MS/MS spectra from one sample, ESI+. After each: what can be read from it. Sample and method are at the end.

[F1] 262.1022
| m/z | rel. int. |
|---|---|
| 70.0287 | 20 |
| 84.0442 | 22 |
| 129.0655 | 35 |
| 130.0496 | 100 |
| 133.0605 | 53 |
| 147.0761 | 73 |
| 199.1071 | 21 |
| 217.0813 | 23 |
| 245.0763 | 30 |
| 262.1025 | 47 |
[M+H]+ of C9H15N3O6; a weak lead is NC(=O)CCC(NC(=O)CC(N)C(=O)O)C(=O)O or something close to it. Elutes at 1.8 min.
Fragment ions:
- 262.1025 = precursor
- 245.0763 = C9H13N2O6+ (loss of NH3)
- 217.0813 = C8H13N2O5+ (loss of CH3NO)
- 147.0761 = C5H11N2O3+ (loss of C4H5NO3)
- 133.0605 = C4H9N2O3+ (loss of C5H7NO3)
- 130.0496 = C5H8NO3+ (loss of C4H8N2O3)
- 129.0655 = C5H9N2O2+ (loss of C4H7NO4)
- 84.0442 = C4H6NO+ (loss of C5H10N2O5)
- 70.0287 = C3H4NO+ (loss of C6H12N2O5)
Ranked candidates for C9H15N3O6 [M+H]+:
- 0.27 NC(=O)CCC(NC(=O)CC(N)C(=O)O)C(=O)O
- 0.12 aspartylglutamine, NC(=O)CCC(NC(=O)C(N)CC(=O)O)C(=O)O
- 0.06 gamma-Glutamylasparagine, NC(=O)CC(NC(=O)CCC(N)C(=O)O)C(=O)O
- 0.55 something else

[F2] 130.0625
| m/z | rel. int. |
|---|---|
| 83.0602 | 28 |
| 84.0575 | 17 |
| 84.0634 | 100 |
Mass differences fit CH2O2 to 84.0575. Fragments with one fitting formula: 83.0602 C4H7N2+. No confident formula. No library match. Elutes at 1.8 min.

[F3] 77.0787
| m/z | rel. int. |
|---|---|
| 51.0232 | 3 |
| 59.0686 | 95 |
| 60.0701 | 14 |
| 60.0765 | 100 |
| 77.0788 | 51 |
Best ion formula, uncertain: C3H10NO+. The selected precursor is its M+1 isotope peak. Elutes at 1.8 min.

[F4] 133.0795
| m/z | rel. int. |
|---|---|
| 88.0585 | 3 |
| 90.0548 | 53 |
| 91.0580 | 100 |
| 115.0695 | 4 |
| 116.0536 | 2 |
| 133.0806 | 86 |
Best ion formula, uncertain: C4H10N3O2+. The selected precursor is its M+1 isotope peak. Elutes at 1.8 min.

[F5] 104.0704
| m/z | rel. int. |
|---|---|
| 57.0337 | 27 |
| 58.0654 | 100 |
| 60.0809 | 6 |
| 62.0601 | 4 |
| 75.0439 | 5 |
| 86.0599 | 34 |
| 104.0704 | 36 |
[M+H]+ of C4H9NO2; best candidate, uncertain: 3-aminoisobutanoic acid, CC(CN)C(=O)O. Elutes at 1.8 min.
Fragment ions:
- 104.0704 = precursor
- 86.0599 = C4H8NO+ (loss of H2O)
- 75.0439 = C3H7O2+ (loss of CH3N)
- 62.0601 = C2H8NO+ (loss of C2H2O)
- 60.0809 = C3H10N+ (loss of CO2)
- 58.0654 = C3H8N+ (loss of CH2O2)
- 57.0337 = C3H5O+ (loss of CH5NO)
Ranked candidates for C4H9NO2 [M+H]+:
- 0.70 3-aminoisobutanoic acid, CC(CN)C(=O)O
- 0.30 something else

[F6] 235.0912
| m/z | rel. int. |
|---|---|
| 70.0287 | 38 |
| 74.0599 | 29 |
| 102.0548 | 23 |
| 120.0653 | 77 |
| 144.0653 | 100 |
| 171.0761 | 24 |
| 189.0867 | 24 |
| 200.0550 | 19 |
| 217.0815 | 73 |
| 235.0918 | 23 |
[M+H]+ of C8H14N2O6; a weak lead is beta-aspartyl-threonine, CC(O)C(NC(=O)CC(N)C(=O)O)C(=O)O or something close to it. Elutes at 1.8 min.
Fragment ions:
- 235.0918 = precursor
- 217.0815 = C8H13N2O5+ (loss of H2O)
- 200.0550 = C8H10NO5+ (loss of H2O + NH3)
- 189.0867 = C7H13N2O4+ (loss of CH2O2)
- 171.0761 = C7H11N2O3+ (loss of CH2O2 + H2O)
- 144.0653 = C6H10NO3+ (loss of C2H5NO3)
- 120.0653 = C4H10NO3+ (loss of C4H5NO3)
- 102.0548 = C4H8NO2+ (loss of C4H7NO4)
- 74.0599 = C3H8NO+ (loss of C5H7NO5)
- 70.0287 = C3H4NO+ (loss of C5H11NO5)
Ranked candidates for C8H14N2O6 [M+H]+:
- 0.38 beta-aspartyl-threonine, CC(O)C(NC(=O)CC(N)C(=O)O)C(=O)O
- 0.09 aspartylthreonine, CC(O)C(NC(=O)C(N)CC(=O)O)C(=O)O
- 0.53 something else

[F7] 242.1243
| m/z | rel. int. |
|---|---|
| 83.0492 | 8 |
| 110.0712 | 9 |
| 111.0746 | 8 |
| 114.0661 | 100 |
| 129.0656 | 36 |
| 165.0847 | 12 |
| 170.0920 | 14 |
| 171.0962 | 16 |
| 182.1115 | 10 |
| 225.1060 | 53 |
Likely formula C9H15N5O3 ([M+H]+, ion C9H16N5O3+). Elutes at 1.8 min.
Fragment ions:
- 170.0920 = C7H12N3O2+ (loss of C2H4N2O)
- 129.0656 = C5H9N2O2+ (loss of C4H7N3O)
- 114.0661 = C4H8N3O+ (loss of C5H8N2O2)
- 110.0712 = C5H8N3+ (loss of C4H8N2O3)
- 83.0492 = C5H7O+ (loss of C4H9N5O2)

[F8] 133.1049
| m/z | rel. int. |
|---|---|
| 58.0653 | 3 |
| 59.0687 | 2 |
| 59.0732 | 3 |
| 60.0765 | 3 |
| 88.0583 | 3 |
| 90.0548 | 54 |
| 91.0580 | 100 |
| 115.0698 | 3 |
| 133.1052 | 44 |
Composition C6H14NO2+; not identified further. The selected precursor is its M+1 isotope peak. Elutes at 1.9 min.

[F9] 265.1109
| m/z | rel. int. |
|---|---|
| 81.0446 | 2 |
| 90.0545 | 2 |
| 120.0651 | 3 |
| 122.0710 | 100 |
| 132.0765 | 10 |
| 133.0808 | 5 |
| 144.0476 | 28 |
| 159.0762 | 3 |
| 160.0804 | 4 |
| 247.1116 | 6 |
Composition C12H17N4OS+; not identified further. Likely class: Diazines. A better scan would help confirm this. Elutes at 1.9 min.
Fragment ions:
- 144.0476 = C6H10NOS+ (loss of C6H7N3)
- 122.0710 = C6H8N3+ (loss of C6H9NOS)

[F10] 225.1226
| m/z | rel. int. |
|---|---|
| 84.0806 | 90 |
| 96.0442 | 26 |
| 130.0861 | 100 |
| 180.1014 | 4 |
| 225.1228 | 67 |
Composition C11H17N2O3+; not identified further. Likely class: Carboxylic acids and derivatives. Elutes at 1.9 min.
Fragment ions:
- 225.1228 = precursor
- 130.0861 = C6H12NO2+ (loss of C5H5NO)
- 96.0442 = C5H6NO+ (loss of C6H11NO2)
- 84.0806 = C5H10N+ (loss of C6H7NO3)
Ranked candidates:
- 0.30 2-amino-6-(3-hydroxypyridin-1-ium-1-yl)hexanoic acid, NC(CCCC[n+]1cccc(O)c1)C(=O)O as [M]+
- 0.04 NC(CCCCn1ccc(=O)cc1)C(=O)O as [M+H]+ (in silico)
- 0.66 something else

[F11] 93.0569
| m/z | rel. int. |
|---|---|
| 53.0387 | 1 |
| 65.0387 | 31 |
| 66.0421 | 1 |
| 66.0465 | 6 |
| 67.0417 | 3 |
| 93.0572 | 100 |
Mass differences fit HCN to 66.0465. Fragments with one fitting formula: 65.0387 C5H5+. No confident formula. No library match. Elutes at 1.9 min.

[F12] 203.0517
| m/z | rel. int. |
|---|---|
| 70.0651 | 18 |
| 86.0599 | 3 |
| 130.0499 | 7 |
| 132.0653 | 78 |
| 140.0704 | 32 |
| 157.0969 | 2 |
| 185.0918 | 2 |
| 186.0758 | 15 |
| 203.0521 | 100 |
Fragments with one fitting formula: 130.0499 C5H8NO3+. No confident formula. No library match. Elutes at 1.9 min.

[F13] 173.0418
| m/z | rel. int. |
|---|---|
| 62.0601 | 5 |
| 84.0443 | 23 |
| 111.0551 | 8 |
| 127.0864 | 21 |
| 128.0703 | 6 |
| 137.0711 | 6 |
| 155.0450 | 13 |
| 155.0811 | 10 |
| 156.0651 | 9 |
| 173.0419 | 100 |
No confident formula. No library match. Elutes at 1.9 min.

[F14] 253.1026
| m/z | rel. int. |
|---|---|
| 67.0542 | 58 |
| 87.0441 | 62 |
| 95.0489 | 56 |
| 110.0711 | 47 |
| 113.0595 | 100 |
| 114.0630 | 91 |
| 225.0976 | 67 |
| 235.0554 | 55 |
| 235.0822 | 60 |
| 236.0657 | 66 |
Best ion formula, uncertain: C8H17N2O7+. Another ion of the same compound would help confirm this. Elutes at 1.9 min.

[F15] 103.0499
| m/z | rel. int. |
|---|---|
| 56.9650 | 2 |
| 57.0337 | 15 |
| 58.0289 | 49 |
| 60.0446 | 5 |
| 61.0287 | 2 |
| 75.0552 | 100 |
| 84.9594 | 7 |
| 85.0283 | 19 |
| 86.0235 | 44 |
[M+H]+ of C3H6N2O2; a weak lead is Cycloserine, NC1CONC1=O or something close to it. Likely class: Carboxylic acids and derivatives. Elutes at 1.9 min.
Fragment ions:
- 86.0235 = C3H4NO2+ (loss of NH3)
- 75.0552 = C2H7N2O+ (loss of CO)
- 60.0446 = C2H6NO+ (loss of HNCO)
- 58.0289 = C2H4NO+ (loss of CH3NO)
Ranked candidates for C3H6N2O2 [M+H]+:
- 0.48 Cycloserine, NC1CONC1=O
- 0.17 2-formamidoacetamide, NC(=O)CNC=O
- 0.04 N-(formamidomethyl)formamide, O=CNCNC=O
- 0.31 something else

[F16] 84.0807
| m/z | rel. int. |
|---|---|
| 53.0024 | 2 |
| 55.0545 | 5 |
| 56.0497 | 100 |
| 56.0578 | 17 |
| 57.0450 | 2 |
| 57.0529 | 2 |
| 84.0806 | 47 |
Best ion formula, uncertain: C5H10N+. Possibly formed in the source. Elutes at 1.9 min.
Fragment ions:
- 84.0806 = precursor
- 56.0497 = C3H6N+ (loss of C2H4)
- 55.0545 = C4H7+ (loss of CH3N)

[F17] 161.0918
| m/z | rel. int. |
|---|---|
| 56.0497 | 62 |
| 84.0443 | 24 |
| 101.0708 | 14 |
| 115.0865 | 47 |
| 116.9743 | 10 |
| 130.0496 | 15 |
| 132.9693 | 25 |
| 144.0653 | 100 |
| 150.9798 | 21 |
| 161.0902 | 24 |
[M+H]+ of C6H12N2O3; best candidate, uncertain: N5-methylglutamine, CNC(=O)CCC(N)C(=O)O. Likely class: Carboxylic acids and derivatives. Elutes at 1.9 min.
Fragment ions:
- 161.0902 = precursor
- 144.0653 = C6H10NO3+ (loss of NH3)
- 130.0496 = C5H8NO3+ (loss of CH5N)
- 115.0865 = C5H11N2O+ (loss of CH2O2)
- 101.0708 = C4H9N2O+ (loss of C2H4O2)
- 84.0443 = C4H6NO+ (loss of C2H7NO2)
- 56.0497 = C3H6N+ (loss of C3H7NO3)
Ranked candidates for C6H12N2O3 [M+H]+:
- 0.62 N5-methylglutamine, CNC(=O)CCC(N)C(=O)O
- 0.38 something else

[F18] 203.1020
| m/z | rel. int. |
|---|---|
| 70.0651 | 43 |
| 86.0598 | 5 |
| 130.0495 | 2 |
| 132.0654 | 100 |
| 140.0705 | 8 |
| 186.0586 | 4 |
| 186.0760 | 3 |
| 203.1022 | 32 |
[M+H]+ of C8H14N2O4; probably H-Ala-Hyp-OH, CC(N)C(=O)N1CC(O)CC1C(=O)O or a near isomer. Likely class: Carboxylic acids and derivatives. Elutes at 1.9 min.
Fragment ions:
- 203.1022 = precursor
- 140.0705 = C7H10NO2+ (loss of CH5NO2)
- 132.0654 = C5H10NO3+ (loss of C3H5NO)
- 86.0598 = C4H8NO+ (loss of C4H7NO3)
- 70.0651 = C4H8N+ (loss of C4H7NO4)
Ranked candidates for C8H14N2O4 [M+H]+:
- 0.70 H-Ala-Hyp-OH, CC(N)C(=O)N1CC(O)CC1C(=O)O
- 0.30 something else

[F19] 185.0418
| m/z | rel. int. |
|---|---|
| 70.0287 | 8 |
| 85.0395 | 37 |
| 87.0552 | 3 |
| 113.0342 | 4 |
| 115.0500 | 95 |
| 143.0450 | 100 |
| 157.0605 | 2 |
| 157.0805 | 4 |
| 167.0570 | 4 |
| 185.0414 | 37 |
Best ion formula, uncertain: C6H10NaO5+. A better scan would help confirm this. Some main peaks are unassigned, so the spectrum may be mixed. Elutes at 1.9 min.

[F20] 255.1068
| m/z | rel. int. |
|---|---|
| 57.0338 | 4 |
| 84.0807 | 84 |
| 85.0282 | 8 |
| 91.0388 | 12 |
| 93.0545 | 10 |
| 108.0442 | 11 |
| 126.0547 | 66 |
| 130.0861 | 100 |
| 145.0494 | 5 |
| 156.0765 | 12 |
Mass differences fit C6H10O5 to 93.0545. Fragments with one fitting formula: 156.0765 C6H10N3O2+, 130.0861 C6H12NO2+, 126.0547 C6H8NO2+, 108.0442 C6H6NO+, 93.0545 C3H9O3+, 91.0388 C3H7O3+, 85.0282 C4H5O2+, 84.0807 C5H10N+. Commonly read as 84.0807 (lysine or pipecolate immonium), though other structures fit. No confident formula. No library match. Elutes at 1.9 min.

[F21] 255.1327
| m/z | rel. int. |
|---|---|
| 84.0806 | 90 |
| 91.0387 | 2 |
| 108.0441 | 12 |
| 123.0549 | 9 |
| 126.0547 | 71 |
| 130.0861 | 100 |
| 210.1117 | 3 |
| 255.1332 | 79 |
Likely formula C12H18N2O4 ([M+H]+, ion C12H19N2O4+). Elutes at 2.0 min.
Fragment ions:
- 255.1332 = precursor
- 130.0861 = C6H12NO2+ (loss of C6H7NO2)
- 126.0547 = C6H8NO2+ (loss of C6H11NO2)
- 123.0549 = C6H7N2O+ (loss of C6H12O3)
- 108.0441 = C6H6NO+ (loss of C6H13NO3)
- 84.0806 = C5H10N+ (loss of C7H9NO4)
Ranked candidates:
- 0.12 NC(CCCC[n+]1cc(O)cc(CO)c1)C(=O)O as [M]+
- 0.10 Pyridosine, Cc1cc(=O)c(O)cn1CCCCC(N)C(=O)O as [M+H]+
- 0.04 Cc1c(O)c(=O)ccn1CCCCC(N)C(=O)O as [M+H]+
- 0.74 something else

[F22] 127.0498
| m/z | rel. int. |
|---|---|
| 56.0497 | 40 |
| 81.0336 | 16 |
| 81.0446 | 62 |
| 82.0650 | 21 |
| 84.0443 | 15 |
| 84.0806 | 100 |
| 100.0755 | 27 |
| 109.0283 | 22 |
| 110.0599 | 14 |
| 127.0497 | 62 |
Likely formula C5H6N2O2 ([M+H]+, ion C5H7N2O2+). Elutes at 2.0 min.

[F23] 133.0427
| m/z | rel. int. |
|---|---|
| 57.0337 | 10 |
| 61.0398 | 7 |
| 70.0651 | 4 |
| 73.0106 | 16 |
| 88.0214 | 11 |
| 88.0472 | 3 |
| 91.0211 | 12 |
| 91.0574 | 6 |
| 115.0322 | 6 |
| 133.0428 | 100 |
Likely formula C4H8N2OS ([M+H]+, ion C4H9N2OS+). Elutes at 2.0 min.
Fragment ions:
- 133.0428 = precursor
- 115.0322 = C4H7N2S+ (loss of H2O)
- 91.0211 = C3H7OS+ (loss of CH2N2)
- 88.0214 = C3H6NS+ (loss of CH3NO)
- 73.0106 = C3H5S+ (loss of CH4N2O)
- 70.0651 = C4H8N+ (loss of HNOS)
- 57.0337 = C3H5O+ (loss of CH4N2S)
Ranked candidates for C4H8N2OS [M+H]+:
- 0.12 2-oxopropyl carbamimidothioate, CC(=O)CSC(=N)N
- 0.04 (2-amino-4,5-dihydro-1,3-thiazol-4-yl)methanol, NC1=NC(CO)CS1
- 0.03 CC1SC(N)=NC1O (in silico)
- 0.81 something else

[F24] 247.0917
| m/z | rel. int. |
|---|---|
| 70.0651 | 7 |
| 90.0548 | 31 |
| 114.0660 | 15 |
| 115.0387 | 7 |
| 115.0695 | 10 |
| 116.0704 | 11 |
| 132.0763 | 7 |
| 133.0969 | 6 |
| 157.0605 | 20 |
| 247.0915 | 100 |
Best ion formula, uncertain: C9H15N2O6+. Elutes at 2.0 min.
Fragment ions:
- 247.0915 = precursor
- 157.0605 = C6H9N2O3+ (loss of C3H6O3)
- 133.0969 = C5H13N2O2+ (loss of C4H2O4)
- 116.0704 = C5H10NO2+ (loss of C4H5NO4)
- 115.0387 = C5H7O3+ (loss of C4H8N2O3)
- 90.0548 = C3H8NO2+ (loss of C6H7NO4)
- 70.0651 = C4H8N+ (loss of C5H7NO6)
Ranked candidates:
- 0.09 NC(=O)CC(NC1OC(CO)C(O)C1O)C(=O)O as [M+H-H2O]+
- 0.08 5,6-Dihydrouridine, O=C1CCN(C2OC(CO)C(O)C2O)C(=O)N1 as [M+H]+
- 0.83 something else

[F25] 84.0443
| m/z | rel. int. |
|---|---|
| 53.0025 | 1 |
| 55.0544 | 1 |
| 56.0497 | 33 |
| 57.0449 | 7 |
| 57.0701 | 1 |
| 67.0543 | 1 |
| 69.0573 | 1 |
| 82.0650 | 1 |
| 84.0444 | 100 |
Likely formula C4H5NO ([M+H]+, ion C4H6NO+). A better scan would help confirm this. Elutes at 2.0 min.
Fragment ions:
- 84.0444 = precursor
- 56.0497 = C3H6N+ (loss of CO)

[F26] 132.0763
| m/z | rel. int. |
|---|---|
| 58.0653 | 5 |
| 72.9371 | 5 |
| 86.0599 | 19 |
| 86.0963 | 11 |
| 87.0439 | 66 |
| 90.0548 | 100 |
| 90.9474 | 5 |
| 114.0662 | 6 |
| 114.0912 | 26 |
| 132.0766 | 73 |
Likely formula C4H9N3O2 ([M+H]+, ion C4H10N3O2+). Elutes at 2.0 min.

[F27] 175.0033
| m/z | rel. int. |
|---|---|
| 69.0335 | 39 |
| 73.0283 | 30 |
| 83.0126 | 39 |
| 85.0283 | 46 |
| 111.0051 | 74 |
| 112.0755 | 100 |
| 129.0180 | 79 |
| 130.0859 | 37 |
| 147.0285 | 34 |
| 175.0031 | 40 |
No confident formula. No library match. Elutes at 2.0 min.

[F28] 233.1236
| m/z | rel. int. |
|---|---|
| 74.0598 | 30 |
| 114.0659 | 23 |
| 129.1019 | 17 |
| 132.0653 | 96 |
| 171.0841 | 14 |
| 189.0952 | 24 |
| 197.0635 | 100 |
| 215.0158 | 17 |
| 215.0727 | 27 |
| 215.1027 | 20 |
Best ion formula, uncertain: C8H17N4O4+. A better scan would help confirm this. Elutes at 2.0 min.

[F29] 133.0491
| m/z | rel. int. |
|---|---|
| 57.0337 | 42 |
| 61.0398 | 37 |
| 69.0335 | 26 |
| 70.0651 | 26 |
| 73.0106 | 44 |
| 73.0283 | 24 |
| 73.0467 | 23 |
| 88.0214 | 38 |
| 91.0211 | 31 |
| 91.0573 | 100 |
Mass differences fit C2H4O2 to 73.0283, CH2O2 + H2O to 69.0335. Fragments with one fitting formula: 73.0283 C3H5O2+, 70.0651 C4H8N+, 69.0335 C4H5O+, 57.0337 C3H5O+. Commonly read as 70.0651 (proline immonium), though other structures fit. No confident formula. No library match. Elutes at 2.0 min.

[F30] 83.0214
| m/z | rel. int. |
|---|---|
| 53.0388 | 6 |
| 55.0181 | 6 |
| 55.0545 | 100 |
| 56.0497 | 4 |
Best ion formula, uncertain: CH4N2NaO+. Elutes at 2.0 min.

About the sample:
Organism or sample type: Homo sapiens
Method: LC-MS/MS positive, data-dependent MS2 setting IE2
Material: urine
Treatment: smokers
Data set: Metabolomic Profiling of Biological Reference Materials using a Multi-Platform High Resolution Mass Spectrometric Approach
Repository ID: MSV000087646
